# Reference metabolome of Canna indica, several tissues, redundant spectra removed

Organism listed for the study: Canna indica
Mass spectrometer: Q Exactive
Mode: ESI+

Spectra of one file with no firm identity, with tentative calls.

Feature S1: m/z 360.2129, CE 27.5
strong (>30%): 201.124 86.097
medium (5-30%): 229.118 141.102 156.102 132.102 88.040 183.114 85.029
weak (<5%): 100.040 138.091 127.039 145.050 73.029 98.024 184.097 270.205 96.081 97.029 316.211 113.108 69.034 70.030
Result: Tentatively Asp-Leu-Ile, CCC(C)C(NC(=O)C(CC(C)C)NC(=O)C(N)CC(=O)O)C(=O)O or a related isomer (C16H29N3O6, [M+H]+). Confidence 0.51.
Assigned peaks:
229.118 C10H17N2O4+ (C6H13NO2 lost)
201.124 C9H17N2O3+ (C7H13NO3 lost)
183.114 C9H15N2O2+ (C7H15NO4 lost)
156.102 C8H14NO2+
145.050 C6H9O4+
141.102 C7H13N2O+
138.091 C8H12NO+
132.102 C6H14NO2+
127.039 C6H7O3+
100.040 C4H6NO2+
88.040 C3H6NO2+
86.097 C5H12N+
85.029 C4H5O2+
Ranked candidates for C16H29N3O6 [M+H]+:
Asp-Ile-Ile, CCC(C)C(NC(=O)C(NC(=O)C(N)CC(=O)O)C(C)CC)C(=O)O 11%
Asp-Leu-Ile, CCC(C)C(NC(=O)C(CC(C)C)NC(=O)C(N)CC(=O)O)C(=O)O 8%
Asp-Leu-Leu, CC(C)CC(NC(=O)C(CC(C)C)NC(=O)C(N)CC(=O)O)C(=O)O 7%
Asp-Ile-Leu, CCC(C)C(NC(=O)C(N)CC(=O)O)C(=O)NC(CC(C)C)C(=O)O 7%
something else 67%

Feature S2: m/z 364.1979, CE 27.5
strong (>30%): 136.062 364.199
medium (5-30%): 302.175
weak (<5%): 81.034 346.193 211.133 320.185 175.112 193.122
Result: Tentative composition C17H26N5O4+. Confidence 0.66.
Assigned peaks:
364.199 C17H26N5O4+ (precursor)
302.175 C16H22N4O2+•

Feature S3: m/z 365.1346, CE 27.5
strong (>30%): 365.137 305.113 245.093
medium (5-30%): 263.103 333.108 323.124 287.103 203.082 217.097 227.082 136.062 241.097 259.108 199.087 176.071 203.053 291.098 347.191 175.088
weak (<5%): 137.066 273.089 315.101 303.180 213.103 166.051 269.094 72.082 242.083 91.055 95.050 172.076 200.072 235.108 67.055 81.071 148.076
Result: C17H21N2O7+; most likely C17H20N2O7 as [M+H]+. No structure assigned. Confidence 0.85.
Assigned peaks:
365.137 C17H21N2O7+ (precursor)
323.124 C15H19N2O6+ (C2H2O lost)
291.098 C14H15N2O5+ (C3H6O2 lost)
287.103 C15H15N2O4+ (C2H6O3 lost)
263.103 C13H15N2O4+ (C4H6O3 lost)
259.108 C14H15N2O3+ (C3H6O4 lost)
245.093 C13H13N2O3+ (C4H8O4 lost)
241.097 C14H13N2O2+ (C3H8O5 lost)
235.108 C12H15N2O3+ (C5H6O4 lost)
227.082 C13H11N2O2+ (C4H10O5 lost)
217.097 C12H13N2O2+ (C5H8O5 lost)
213.103 C13H13N2O+ (C4H8O6 lost)
203.082 C11H11N2O2+ (C6H10O5 lost)
200.072 C12H10NO2+ (C5H11NO5 lost)
199.087 C12H11N2O+ (C5H10O6 lost)
176.071 C10H10NO2+ (C7H11NO5 lost)
175.088 C10H11N2O+ (C7H10O6 lost)
172.076 C11H10NO+ (C6H11NO6 lost)
166.051 C8H8NO3+ (C9H13NO4 lost)
148.076 C9H10NO+
136.062 C4H10NO4+
95.050 C6H7O+
91.055 C7H7+
81.071 C6H9+
72.082 C4H10N+
67.055 C5H7+

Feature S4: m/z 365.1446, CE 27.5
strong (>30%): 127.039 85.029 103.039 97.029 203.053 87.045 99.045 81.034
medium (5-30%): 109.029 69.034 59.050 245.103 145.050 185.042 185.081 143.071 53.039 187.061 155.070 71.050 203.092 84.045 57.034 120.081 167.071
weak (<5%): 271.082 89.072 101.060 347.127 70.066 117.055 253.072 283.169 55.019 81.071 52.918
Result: Precursor loses C6H12O6 to 185.081. Formula candidates: C15H25O10+ 0.86. If right, neutral C15H24O10, [M+H]+. Assuming C15H25O10+: peaks explained: 271.082 C12H15O7+, 245.103 C11H17O6+, 203.092 C9H15O5+, 187.061 C8H11O5+, 185.081 C9H13O4+, 167.071 C9H11O3+, 155.070 C8H11O3+, 145.050 C6H9O4+, 143.071 C7H11O3+, 127.039 C6H7O3+, 109.029 C6H5O2+, 103.039 C4H7O3+, 101.060 C5H9O2+, 99.045 C5H7O2+, 97.029 C5H5O2+, 87.045 C4H7O2+, 85.029 C4H5O2+, 81.034 C5H5O+, 71.050 C4H7O+, 69.034 C4H5O+, 59.050 C3H7O+, 57.034 C3H5O+, 53.039 C4H5+.

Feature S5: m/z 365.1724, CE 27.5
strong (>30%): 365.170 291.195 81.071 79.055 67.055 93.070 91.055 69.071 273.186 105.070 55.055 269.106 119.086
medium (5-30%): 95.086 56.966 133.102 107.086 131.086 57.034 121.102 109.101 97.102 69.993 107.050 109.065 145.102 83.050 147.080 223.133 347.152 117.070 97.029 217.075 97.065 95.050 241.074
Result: By mass alone: 145.102 C11H13+, 133.102 C10H13+, 131.086 C10H11+, 121.102 C9H13+, 119.086 C9H11+, 117.070 C9H9+, 109.101 C8H13+, 109.065 C7H9O+, 107.086 C8H11+, 107.050 C7H7O+, 105.070 C8H9+, 97.102 C7H13+, 97.065 C6H9O+, 97.029 C5H5O2+, 95.086 C7H11+, 95.050 C6H7O+, 93.070 C7H9+, 91.055 C7H7+, 83.050 C5H7O+, 81.071 C6H9+, 79.055 C6H7+. Possible markers: 91.055 (benzyl or tropylium).

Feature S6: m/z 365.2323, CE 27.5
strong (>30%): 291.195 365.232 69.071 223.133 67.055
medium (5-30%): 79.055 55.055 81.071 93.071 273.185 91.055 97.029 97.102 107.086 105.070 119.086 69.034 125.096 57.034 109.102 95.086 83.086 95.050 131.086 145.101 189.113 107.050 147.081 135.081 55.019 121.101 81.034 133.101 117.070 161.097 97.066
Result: Ion formula C21H33O5+; adduct and structure open. Confidence 0.99.
Assigned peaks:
365.232 C21H33O5+ (precursor)
273.185 C18H25O2+ (C3H8O3 lost)
223.133 C13H19O3+ (C8H14O2 lost)
189.113 C9H17O4+ (C12H16O lost)
161.097 C11H13O+
147.081 C10H11O+
145.101 C11H13+
135.081 C9H11O+
133.101 C10H13+
131.086 C10H11+
125.096 C8H13O+
121.101 C9H13+
119.086 C9H11+
117.070 C9H9+
109.102 C8H13+
107.086 C8H11+
107.050 C7H7O+
105.070 C8H9+
97.102 C7H13+
97.066 C6H9O+
97.029 C5H5O2+
95.086 C7H11+
95.050 C6H7O+
93.071 C7H9+
91.055 C7H7+
83.086 C6H11+
81.071 C6H9+
81.034 C5H5O+
79.055 C6H7+
69.071 C5H9+
69.034 C4H5O+
67.055 C5H7+
57.034 C3H5O+
55.055 C4H7+
55.019 C3H3O+

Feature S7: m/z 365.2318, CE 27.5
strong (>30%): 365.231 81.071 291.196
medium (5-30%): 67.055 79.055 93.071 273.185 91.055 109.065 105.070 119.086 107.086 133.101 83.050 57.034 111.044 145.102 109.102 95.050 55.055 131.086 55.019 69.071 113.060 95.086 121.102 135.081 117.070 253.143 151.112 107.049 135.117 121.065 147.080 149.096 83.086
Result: By mass alone: 145.102 C11H13+, 135.117 C10H15+, 135.081 C9H11O+, 133.101 C10H13+, 131.086 C10H11+, 121.102 C9H13+, 121.065 C8H9O+, 119.086 C9H11+, 117.070 C9H9+, 113.060 C6H9O2+, 111.044 C6H7O2+, 109.102 C8H13+, 109.065 C7H9O+, 107.086 C8H11+, 107.049 C7H7O+, 105.070 C8H9+, 95.086 C7H11+, 95.050 C6H7O+, 93.071 C7H9+, 91.055 C7H7+, 83.086 C6H11+, 83.050 C5H7O+, 81.071 C6H9+, 79.055 C6H7+. Possible markers: 91.055 (benzyl or tropylium).

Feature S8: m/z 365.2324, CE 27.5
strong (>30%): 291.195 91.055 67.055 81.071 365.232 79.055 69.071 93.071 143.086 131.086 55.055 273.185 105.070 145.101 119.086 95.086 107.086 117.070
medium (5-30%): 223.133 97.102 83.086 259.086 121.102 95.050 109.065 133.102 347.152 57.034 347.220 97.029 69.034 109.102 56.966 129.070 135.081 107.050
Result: Ion formula C21H33O5+; adduct and structure open. Confidence 0.99.
Assigned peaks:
365.232 C21H33O5+ (precursor)
273.185 C18H25O2+ (C3H8O3 lost)
223.133 C13H19O3+ (C8H14O2 lost)
145.101 C11H13+
143.086 C11H11+
135.081 C9H11O+
133.102 C10H13+
131.086 C10H11+
129.070 C10H9+
121.102 C9H13+
119.086 C9H11+
117.070 C9H9+
109.102 C8H13+
109.065 C7H9O+
107.086 C8H11+
107.050 C7H7O+
105.070 C8H9+
97.102 C7H13+
97.029 C5H5O2+
95.086 C7H11+
95.050 C6H7O+
93.071 C7H9+
91.055 C7H7+
83.086 C6H11+
81.071 C6H9+
79.055 C6H7+
69.071 C5H9+
69.034 C4H5O+
67.055 C5H7+
57.034 C3H5O+
55.055 C4H7+

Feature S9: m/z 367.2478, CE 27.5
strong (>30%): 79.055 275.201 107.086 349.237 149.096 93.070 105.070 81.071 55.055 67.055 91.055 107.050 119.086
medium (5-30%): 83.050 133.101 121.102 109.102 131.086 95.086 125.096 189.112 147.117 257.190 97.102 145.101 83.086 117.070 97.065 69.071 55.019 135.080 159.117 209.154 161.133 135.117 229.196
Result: Tentatively the lipid MG 18:4;O (C21H34O5, [M+H]+). Confidence 0.70.
Assigned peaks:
275.201 C18H27O2+ (C3H8O3 lost)
257.190 C18H25O+ (C3H10O4 lost)
229.196 C17H25+ (C4H10O5 lost)
209.154 C13H21O2+ (C8H14O3 lost)
189.112 C9H17O4+ (C12H18O lost)
161.133 C12H17+
159.117 C12H15+
149.096 C10H13O+
147.117 C11H15+
145.101 C11H13+
135.117 C10H15+
135.080 C9H11O+
133.101 C10H13+
131.086 C10H11+
125.096 C8H13O+
121.102 C9H13+
119.086 C9H11+
117.070 C9H9+
109.102 C8H13+
107.086 C8H11+
107.050 C7H7O+
105.070 C8H9+
97.102 C7H13+
97.065 C6H9O+
95.086 C7H11+
93.070 C7H9+
91.055 C7H7+
83.086 C6H11+
83.050 C5H7O+
81.071 C6H9+
79.055 C6H7+
69.071 C5H9+
67.055 C5H7+
55.055 C4H7+
55.019 C3H3O+

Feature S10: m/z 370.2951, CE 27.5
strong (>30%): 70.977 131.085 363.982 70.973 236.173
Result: Tentative composition C21H40NO4+. Much of the strong signal is not assigned to this ion.

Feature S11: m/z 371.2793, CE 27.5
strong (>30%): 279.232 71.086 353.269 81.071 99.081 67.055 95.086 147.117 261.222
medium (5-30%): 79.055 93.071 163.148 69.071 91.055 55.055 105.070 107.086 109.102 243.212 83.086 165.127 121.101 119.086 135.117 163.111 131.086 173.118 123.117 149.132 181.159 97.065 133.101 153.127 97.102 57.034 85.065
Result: C21H39O5+; most likely C21H38O5 as [M+H]+. No structure assigned. Confidence 0.71.
Assigned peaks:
353.269 C21H37O4+ (H2O lost)
279.232 C18H31O2+ (C3H8O3 lost)
261.222 C18H29O+ (C3H10O4 lost)
243.212 C18H27+ (C3H12O5 lost)
181.159 C12H21O+ (C9H18O4 lost)
173.118 C9H17O3+ (C12H22O2 lost)
165.127 C11H17O+
163.148 C12H19+
163.111 C11H15O+
153.127 C10H17O+
149.132 C11H17+
147.117 C11H15+
135.117 C10H15+
133.101 C10H13+
131.086 C10H11+
123.117 C9H15+
121.101 C9H13+
119.086 C9H11+
109.102 C8H13+
107.086 C8H11+
105.070 C8H9+
99.081 C6H11O+
97.102 C7H13+
97.065 C6H9O+
95.086 C7H11+
93.071 C7H9+
91.055 C7H7+
85.065 C5H9O+
83.086 C6H11+
81.071 C6H9+
79.055 C6H7+
71.086 C5H11+
69.071 C5H9+
67.055 C5H7+
57.034 C3H5O+
55.055 C4H7+

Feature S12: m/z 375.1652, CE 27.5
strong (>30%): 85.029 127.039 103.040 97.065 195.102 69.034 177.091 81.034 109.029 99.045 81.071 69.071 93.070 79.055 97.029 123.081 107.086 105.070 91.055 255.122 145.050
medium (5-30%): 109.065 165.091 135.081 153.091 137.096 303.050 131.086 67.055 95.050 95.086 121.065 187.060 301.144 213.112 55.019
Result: C17H27O9+; most likely C17H26O9 as [M+H]+. No structure assigned. Confidence 0.78.
Assigned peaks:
195.102 C11H15O3+ (C6H12O6 lost)
187.060 C8H11O5+ (C9H16O4 lost)
177.091 C11H13O2+ (C6H14O7 lost)
165.091 C10H13O2+
153.091 C9H13O2+
145.050 C6H9O4+
137.096 C9H13O+
135.081 C9H11O+
131.086 C10H11+
127.039 C6H7O3+
123.081 C8H11O+
121.065 C8H9O+
109.065 C7H9O+
109.029 C6H5O2+
107.086 C8H11+
105.070 C8H9+
103.040 C4H7O3+
99.045 C5H7O2+
97.065 C6H9O+
97.029 C5H5O2+
95.086 C7H11+
95.050 C6H7O+
93.070 C7H9+
91.055 C7H7+
85.029 C4H5O2+
81.071 C6H9+
81.034 C5H5O+
79.055 C6H7+
69.071 C5H9+
69.034 C4H5O+
67.055 C5H7+
55.019 C3H3O+

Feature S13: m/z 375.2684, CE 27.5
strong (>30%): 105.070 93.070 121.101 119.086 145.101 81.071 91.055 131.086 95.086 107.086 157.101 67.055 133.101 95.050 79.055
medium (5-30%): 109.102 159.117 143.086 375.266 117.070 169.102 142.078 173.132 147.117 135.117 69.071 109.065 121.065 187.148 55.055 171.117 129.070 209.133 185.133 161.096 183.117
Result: Tentative composition C27H35O+. Confidence 0.74.
Assigned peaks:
375.266 C27H35O+ (precursor)
209.133 C16H17+ (C11H18O lost)
187.148 C14H19+ (C13H16O lost)
185.133 C14H17+ (C13H18O lost)
183.117 C14H15+ (C13H20O lost)
173.132 C13H17+
171.117 C13H15+
169.102 C13H13+
161.096 C11H13O+
159.117 C12H15+
157.101 C12H13+
147.117 C11H15+
145.101 C11H13+
143.086 C11H11+
142.078 C11H10+•
135.117 C10H15+
133.101 C10H13+
131.086 C10H11+
129.070 C10H9+
121.101 C9H13+
121.065 C8H9O+
119.086 C9H11+
117.070 C9H9+
109.102 C8H13+
109.065 C7H9O+
107.086 C8H11+
105.070 C8H9+
95.086 C7H11+
95.050 C6H7O+
93.070 C7H9+
91.055 C7H7+
81.071 C6H9+
79.055 C6H7+
69.071 C5H9+
67.055 C5H7+
55.055 C4H7+
Ranked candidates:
3-hydroxy-10'-apo-alpha-carotenal, CC(C=CC=O)=CC=CC=C(C)C=CC=C(C)C=CC1C(C)=CC(O)CC1(C)C as [M+H-H2O]+ 13%
CC(C=CC=O)=CC=CC=C(C)C=CC=C(C)C=CC1C(C)=CC=CC1(C)C as [M+H]+ (in silico) 9%
something else 78%

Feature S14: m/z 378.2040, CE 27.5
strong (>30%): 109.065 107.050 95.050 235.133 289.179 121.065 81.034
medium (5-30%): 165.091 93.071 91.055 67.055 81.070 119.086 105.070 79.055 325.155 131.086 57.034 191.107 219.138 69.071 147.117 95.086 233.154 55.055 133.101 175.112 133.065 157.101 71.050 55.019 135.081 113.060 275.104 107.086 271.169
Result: By mass alone: 157.101 C12H13+, 147.117 C11H15+, 135.081 C9H11O+, 133.101 C10H13+, 131.086 C10H11+, 121.065 C8H9O+, 119.086 C9H11+, 113.060 C6H9O2+, 109.065 C7H9O+, 107.050 C7H7O+, 105.070 C8H9+, 95.086 C7H11+, 95.050 C6H7O+, 93.071 C7H9+, 91.055 C7H7+, 81.070 C6H9+, 79.055 C6H7+, 71.050 C4H7O+, 67.055 C5H7+. Possible markers: 91.055 (benzyl or tropylium).

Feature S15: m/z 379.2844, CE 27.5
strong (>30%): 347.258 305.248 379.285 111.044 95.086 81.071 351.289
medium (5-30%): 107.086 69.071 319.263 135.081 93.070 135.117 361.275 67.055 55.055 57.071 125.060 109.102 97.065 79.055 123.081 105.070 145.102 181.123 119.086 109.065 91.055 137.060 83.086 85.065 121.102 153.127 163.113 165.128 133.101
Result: Ion formula C23H39O4+; adduct and structure open. Confidence 0.99.
Assigned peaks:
379.285 C23H39O4+ (precursor)
361.275 C23H37O3+ (H2O lost)
319.263 C21H35O2+ (C2H4O2 lost)
181.123 C11H17O2+ (C12H22O2 lost)
165.128 C11H17O+
163.113 C11H15O+
153.127 C10H17O+
145.102 C11H13+
137.060 C8H9O2+
135.117 C10H15+
135.081 C9H11O+
133.101 C10H13+
125.060 C7H9O2+
123.081 C8H11O+
121.102 C9H13+
119.086 C9H11+
111.044 C6H7O2+
109.102 C8H13+
109.065 C7H9O+
107.086 C8H11+
105.070 C8H9+
97.065 C6H9O+
95.086 C7H11+
93.070 C7H9+
91.055 C7H7+
85.065 C5H9O+
83.086 C6H11+
81.071 C6H9+
79.055 C6H7+
69.071 C5H9+
67.055 C5H7+
57.071 C4H9+
55.055 C4H7+

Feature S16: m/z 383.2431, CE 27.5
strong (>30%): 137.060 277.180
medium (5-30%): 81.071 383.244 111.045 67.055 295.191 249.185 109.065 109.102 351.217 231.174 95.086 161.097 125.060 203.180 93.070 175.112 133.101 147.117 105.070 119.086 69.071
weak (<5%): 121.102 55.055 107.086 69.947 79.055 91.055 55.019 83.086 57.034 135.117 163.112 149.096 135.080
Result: C21H35O6+; most likely C21H34O6 as [M+H]+. No structure assigned. Confidence 0.80.
Assigned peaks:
383.244 C21H35O6+ (precursor)
295.191 C17H27O4+ (C4H8O2 lost)
277.180 C17H25O3+ (C4H10O3 lost)
249.185 C16H25O2+ (C5H10O4 lost)
231.174 C16H23O+ (C5H12O5 lost)
203.180 C15H23+ (C6H12O6 lost)
175.112 C12H15O+
161.097 C11H13O+
147.117 C11H15+
137.060 C8H9O2+
133.101 C10H13+
125.060 C7H9O2+
121.102 C9H13+
119.086 C9H11+
111.045 C6H7O2+
109.102 C8H13+
109.065 C7H9O+
107.086 C8H11+
105.070 C8H9+
95.086 C7H11+
93.070 C7H9+
91.055 C7H7+
81.071 C6H9+
79.055 C6H7+
69.071 C5H9+
67.055 C5H7+
55.055 C4H7+
55.019 C3H3O+
